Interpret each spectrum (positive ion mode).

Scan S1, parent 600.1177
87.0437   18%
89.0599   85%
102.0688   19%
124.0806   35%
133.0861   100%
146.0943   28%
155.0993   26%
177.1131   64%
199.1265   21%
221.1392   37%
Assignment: Small ions: 89.0599 C4H9O2+, 87.0437 C4H7O2+. Possible markers: 89.0599 (polyethylene glycol unit). RT = 4.0 min

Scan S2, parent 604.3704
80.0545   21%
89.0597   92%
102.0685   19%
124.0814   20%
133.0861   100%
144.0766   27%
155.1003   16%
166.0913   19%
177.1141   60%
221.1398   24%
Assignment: Best ion formula, uncertain: C30H54NO11+. A better scan would help confirm this. (p = 0.78). RT = 4.0 min.
Peak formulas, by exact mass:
  221.1398 C10H21O5+
  133.0861 C6H13O3+
  89.0597 C4H9O2+

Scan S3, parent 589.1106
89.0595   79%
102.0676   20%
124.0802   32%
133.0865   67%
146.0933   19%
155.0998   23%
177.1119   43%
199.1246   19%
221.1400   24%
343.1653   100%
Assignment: Small ions: 89.0595 C4H9O2+. Possible markers: 89.0595 (polyethylene glycol unit). RT = 4.0 min

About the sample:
Organism: Homo sapiens
Acquired on: impact
Run details: method: C18 reverse phase, ESI positive, Maxis Impact HD; material: feces; time: day 2; clinical group: healthy; extract: ethanol-water (9:1)
Study: Malawi Legume Study
Keywords: Stool, metabolomics
